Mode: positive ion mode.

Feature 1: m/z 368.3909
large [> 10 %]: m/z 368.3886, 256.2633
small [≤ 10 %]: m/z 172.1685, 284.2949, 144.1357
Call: Tentative composition C24H50NO+. This scan alone may not settle the call. Elutes at 10.3 min.
Peak assignments: 256.2633: C16H34NO+; 284.2949: C18H38NO+ (C6H12 lost); 368.3886: C24H50NO+ (precursor)

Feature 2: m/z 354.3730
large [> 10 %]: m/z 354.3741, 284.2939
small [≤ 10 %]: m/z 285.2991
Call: Ion formula C23H48NO+; adduct and structure open. This scan alone may not settle the call. Elutes at 10.1 min.

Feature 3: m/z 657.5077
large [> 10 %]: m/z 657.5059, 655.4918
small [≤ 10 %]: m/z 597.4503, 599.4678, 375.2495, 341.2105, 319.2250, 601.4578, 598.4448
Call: Ion formula C39H70NaO6+; adduct and structure open. Elutes at 10.8 min.

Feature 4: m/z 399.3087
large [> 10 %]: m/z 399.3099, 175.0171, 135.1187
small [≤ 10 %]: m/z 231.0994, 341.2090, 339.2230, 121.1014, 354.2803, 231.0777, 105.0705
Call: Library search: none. Formula: undetermined. Small ions: 105.0705 C8H9+. Elutes at 8.2 min.

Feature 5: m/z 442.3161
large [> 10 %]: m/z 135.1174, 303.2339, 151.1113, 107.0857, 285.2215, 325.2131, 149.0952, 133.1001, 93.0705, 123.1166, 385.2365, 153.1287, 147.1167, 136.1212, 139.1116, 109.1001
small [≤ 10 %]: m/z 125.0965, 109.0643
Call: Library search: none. Formula: undetermined. Small ions: 147.1167 C11H15+, 125.0965 C8H13O+, 107.0857 C8H11+, 93.0705 C7H9+. Elutes at 6.9 min.

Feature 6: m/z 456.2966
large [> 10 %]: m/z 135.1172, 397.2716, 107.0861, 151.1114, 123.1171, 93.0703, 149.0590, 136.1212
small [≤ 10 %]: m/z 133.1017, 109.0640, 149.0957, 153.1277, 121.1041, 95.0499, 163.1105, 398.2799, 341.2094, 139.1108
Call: Ion C24H42NO7+, likely [M+NH4]+ of C24H38O7; structure open. Another ion of the same compound would help confirm this. Elutes at 7.9 min.
Peak assignments: 93.0703: C7H9+; 95.0499: C6H7O+; 107.0861: C8H11+; 149.0957: C10H13O+

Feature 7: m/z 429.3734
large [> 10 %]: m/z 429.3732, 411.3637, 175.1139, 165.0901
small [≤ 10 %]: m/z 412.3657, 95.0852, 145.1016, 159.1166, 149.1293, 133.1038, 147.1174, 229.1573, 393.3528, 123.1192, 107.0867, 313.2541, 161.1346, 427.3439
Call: Ion formula C29H49O2+; adduct and structure open. Elutes at 9.9 min.

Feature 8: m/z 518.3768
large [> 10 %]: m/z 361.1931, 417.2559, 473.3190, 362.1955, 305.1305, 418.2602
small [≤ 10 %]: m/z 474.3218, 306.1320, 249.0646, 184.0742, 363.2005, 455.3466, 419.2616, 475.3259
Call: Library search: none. Candidate ion formulas, none certain: C31H53NO3P+ (score 0.12, explains 59%). Neutral losses: C2H7N to 473.3190. Elutes at 9.8 min.

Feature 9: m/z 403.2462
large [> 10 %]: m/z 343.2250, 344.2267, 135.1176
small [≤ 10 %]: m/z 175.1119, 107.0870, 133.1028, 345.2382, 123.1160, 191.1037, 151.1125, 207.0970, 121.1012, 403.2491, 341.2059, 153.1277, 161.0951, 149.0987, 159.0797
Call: Ion C22H36NaO5+, likely [M+Na]+ of C22H36O5; structure open. Class: Prenol lipids. Another ion of the same compound would help confirm this. Elutes at 7.5 min.
Peak assignments: 175.1119: C12H15O+; 343.2250: C20H32NaO3+ (C2H4O2 lost); 403.2491: C22H36NaO5+ (precursor)

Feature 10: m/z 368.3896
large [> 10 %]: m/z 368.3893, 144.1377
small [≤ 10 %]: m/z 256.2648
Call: Ion formula C24H50NO+; adduct and structure open. This scan alone may not settle the call. Elutes at 10.3 min.

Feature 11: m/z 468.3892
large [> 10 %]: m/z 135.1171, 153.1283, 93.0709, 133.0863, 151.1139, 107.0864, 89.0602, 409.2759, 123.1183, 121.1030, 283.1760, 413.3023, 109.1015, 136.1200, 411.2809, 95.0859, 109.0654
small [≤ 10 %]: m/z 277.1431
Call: Ion C24H54NO7+, likely [M+NH4]+ of C24H50O7; structure open. Class: Organooxygen compounds. This scan alone may not settle the call. Elutes at 7.8 min.
Peak assignments: 93.0709: C7H9+; 95.0859: C7H11+; 107.0864: C8H11+; 109.0654: C7H9O+; 109.1015: C8H13+; 283.1760: C12H27O7+
Chance of each structure for C24H50O7 [M+NH4]+: Hexaethylene glycol monododecyl ether, CCCCCCCCCCCCOCCOCCOCCOCCOCCOCCO: 29%; CCCCCCCCCCC(C)OCCOCCOCCOCCOCCOCCO (in silico): 6%; CC(C)CC(C)CC(CC(C)C)OCCOCCOCCOCCOCCOCCO: 5%; not listed: 60%

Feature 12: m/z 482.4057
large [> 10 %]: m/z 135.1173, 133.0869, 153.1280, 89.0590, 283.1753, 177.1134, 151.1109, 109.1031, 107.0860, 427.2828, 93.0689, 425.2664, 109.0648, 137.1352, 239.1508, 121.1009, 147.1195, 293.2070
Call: Ion C25H56NO7+, likely [M+NH4]+ of C25H52O7; structure open. Class: Organooxygen compounds. This scan alone may not settle the call. Elutes at 8.1 min.
Peak assignments: 107.0860: C8H11+; 109.0648: C7H9O+; 239.1508: C10H23O6+; 283.1753: C12H27O7+
Chance of each structure for C25H52O7 [M+NH4]+: CCCCCCCCCCCCCOCCOCCOCCOCCOCCOCCO: 22%; CCCCCCCCCCCC(C)OCCOCCOCCOCCOCCOCCO (in silico): 6%; not listed: 72%

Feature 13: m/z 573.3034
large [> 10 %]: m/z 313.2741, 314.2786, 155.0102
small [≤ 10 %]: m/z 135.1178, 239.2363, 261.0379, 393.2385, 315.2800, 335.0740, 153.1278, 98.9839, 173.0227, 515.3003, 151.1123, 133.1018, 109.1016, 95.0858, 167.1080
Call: Probably LPI 16:0, C25H49O12P, as [M+H]+. Elutes at 6.8 min.
Peak assignments: 155.0102: C3H8O5P+; 313.2741: C19H37O3+

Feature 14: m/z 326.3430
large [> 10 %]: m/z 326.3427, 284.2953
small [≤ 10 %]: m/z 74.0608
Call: Ion C21H44NO+, likely [M+H]+ of C21H43NO; structure open. This scan alone may not settle the call. Elutes at 9.8 min.
Peak assignments: 74.0608: C3H8NO+; 284.2953: C18H38NO+ (C3H6 lost); 326.3427: C21H44NO+ (precursor)

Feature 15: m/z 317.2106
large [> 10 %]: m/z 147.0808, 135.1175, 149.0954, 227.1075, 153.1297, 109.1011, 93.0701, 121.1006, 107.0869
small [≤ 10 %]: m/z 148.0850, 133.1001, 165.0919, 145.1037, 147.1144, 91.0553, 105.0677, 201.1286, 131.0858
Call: Tentative composition C20H29O3+. Elutes at 7.2 min.
Peak assignments: 91.0553: C7H7+; 93.0701: C7H9+; 109.1011: C8H13+; 131.0858: C10H11+; 147.0808: C10H11O+; 165.0919: C10H13O2+; 201.1286: C14H17O+

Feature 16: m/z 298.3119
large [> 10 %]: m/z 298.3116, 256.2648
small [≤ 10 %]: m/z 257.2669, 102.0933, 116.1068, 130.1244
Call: Ion C19H40NO+, likely [M+H]+ of C19H39NO; structure open. This scan alone may not settle the call. Elutes at 9.2 min.
Peak assignments: 116.1068: C6H14NO+; 256.2648: C16H34NO+ (C3H6 lost); 298.3116: C19H40NO+ (precursor)

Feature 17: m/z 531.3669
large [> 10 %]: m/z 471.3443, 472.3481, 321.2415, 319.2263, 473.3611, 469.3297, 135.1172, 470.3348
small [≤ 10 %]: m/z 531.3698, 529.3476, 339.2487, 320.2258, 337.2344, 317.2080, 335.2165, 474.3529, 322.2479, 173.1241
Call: Ion C30H52NaO6+, likely [M+Na]+ of C30H52O6; structure open. Elutes at 8.8 min.
Peak assignments: 321.2415: C18H34NaO3+; 337.2344: C18H34NaO4+; 469.3297: C28H46NaO4+ (C2H6O2 lost); 471.3443: C28H48NaO4+ (C2H4O2 lost); 473.3611: C28H50NaO4+ (C2H2O2 lost); 531.3698: C30H52NaO6+ (precursor)

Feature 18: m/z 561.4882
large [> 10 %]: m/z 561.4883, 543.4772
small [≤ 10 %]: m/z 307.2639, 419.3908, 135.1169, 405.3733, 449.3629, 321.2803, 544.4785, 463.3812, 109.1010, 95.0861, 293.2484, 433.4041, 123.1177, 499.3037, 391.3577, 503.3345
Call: Tentative composition C36H65O4+. Class: Fatty Acyls. Elutes at 7.4 min.
Peak assignments: 95.0861: C7H11+; 109.1010: C8H13+; 293.2484: C19H33O2+; 307.2639: C20H35O2+; 321.2803: C21H37O2+; 391.3577: C26H47O2+; 405.3733: C27H49O2+; 419.3908: C28H51O2+; 433.4041: C29H53O2+; 449.3629: C28H49O4+; 463.3812: C29H51O4+ (C7H14 lost); 543.4772: C36H63O3+ (H2O lost); 561.4883: C36H65O4+ (precursor)

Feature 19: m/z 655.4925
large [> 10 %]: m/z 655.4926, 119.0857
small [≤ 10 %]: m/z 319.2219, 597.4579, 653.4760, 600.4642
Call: Tentative composition C39H68NaO6+. This scan alone may not settle the call. Elutes at 10.4 min.

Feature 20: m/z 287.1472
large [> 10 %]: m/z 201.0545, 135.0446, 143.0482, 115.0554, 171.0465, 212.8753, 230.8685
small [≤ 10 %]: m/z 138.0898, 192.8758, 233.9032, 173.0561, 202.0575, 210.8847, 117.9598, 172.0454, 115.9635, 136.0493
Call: Tentative composition C17H20NO3+. What was isolated is the M+1 isotope of that ion. Elutes at 10.7 min.

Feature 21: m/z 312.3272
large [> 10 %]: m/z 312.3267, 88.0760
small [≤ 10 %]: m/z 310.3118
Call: Ion C20H42NO+, likely [M+H]+ of C20H41NO; structure open. Elutes at 9.4 min.
Peak assignments: 88.0760: C4H10NO+; 312.3267: C20H42NO+ (precursor)
Chance of each structure for C20H41NO [M+H]+: 4-hexadecylmorpholine, CCCCCCCCCCCCCCCCN1CCOCC1: 34%; not listed: 66%

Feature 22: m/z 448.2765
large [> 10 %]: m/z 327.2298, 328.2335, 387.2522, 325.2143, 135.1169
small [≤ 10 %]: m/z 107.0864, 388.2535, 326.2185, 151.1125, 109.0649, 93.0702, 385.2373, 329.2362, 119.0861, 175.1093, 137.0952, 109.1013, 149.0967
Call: Ion C24H40NaO6+, likely [M+Na]+ of C24H40O6; structure open. Class: Prenol lipids. What was isolated is the M+1 isotope of that ion. Elutes at 7.3 min.

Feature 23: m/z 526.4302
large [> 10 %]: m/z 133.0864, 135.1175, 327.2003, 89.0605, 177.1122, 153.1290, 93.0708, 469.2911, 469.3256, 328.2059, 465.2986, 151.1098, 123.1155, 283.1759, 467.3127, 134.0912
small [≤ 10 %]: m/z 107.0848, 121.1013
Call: Ion C27H60NO8+, likely [M+NH4]+ of C27H56O8; structure open. Class: Organooxygen compounds. This scan alone may not settle the call. Elutes at 8.1 min.
Peak assignments: 93.0708: C7H9+; 283.1759: C12H27O7+
Chance of each structure for C27H56O8 [M+NH4]+: CCCCCCCCCCCCCOCCOCCOCCOCCOCCOCCOCCO: 13%; CC(C)CCCCCCCCCCOCCOCCOCCOCCOCCOCCOCCO: 11%; not listed: 76%

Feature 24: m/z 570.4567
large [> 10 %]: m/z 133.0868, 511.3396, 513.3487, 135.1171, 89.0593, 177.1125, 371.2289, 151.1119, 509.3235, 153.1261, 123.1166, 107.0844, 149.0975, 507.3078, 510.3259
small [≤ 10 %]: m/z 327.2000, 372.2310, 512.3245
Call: Ion C29H64NO9+, likely [M+NH4]+ of C29H60O9; structure open. This scan alone may not settle the call. Elutes at 8.1 min.
Peak assignments: 89.0593: C4H9O2+; 149.0975: C10H13O+; 177.1125: C8H17O4+; 371.2289: C16H35O9+
Chance of each structure for C29H60O9 [M+NH4]+: CCCCCCCCCCCC(C)OCCOCCOCCOCCOCCOCCOCCOCCO: 21%; CCCCCCCCCCCCCOCCOCCOCCOCCOCCOCCOCCOCCO: 11%; CCCCCCCCCCC(CC)OCCOCCOCCOCCOCCOCCOCCOCCO (in silico): 3%; CCCCCCC(CCCCCC)OCCOCCOCCOCCOCCOCCOCCOCCO (in silico): 3%; not listed: 62%

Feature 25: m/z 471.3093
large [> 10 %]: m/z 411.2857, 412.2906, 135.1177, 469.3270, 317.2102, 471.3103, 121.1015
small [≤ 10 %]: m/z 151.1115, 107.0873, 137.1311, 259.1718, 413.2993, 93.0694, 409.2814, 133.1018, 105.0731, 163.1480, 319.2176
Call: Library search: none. Formula: undetermined. Small ions: 163.1480 C12H19+. Elutes at 8.6 min.

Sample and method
Source given for the study: food metagenome
MS platform: maXis
Material: Cardamom_dried
Extract: ethanol-water (19:1)
Setting: solid material, frozen
Method: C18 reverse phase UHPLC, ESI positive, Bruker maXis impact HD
Food category: food_source_plant
Title: GFOP - Food - Beverage - Data set 1
Accession: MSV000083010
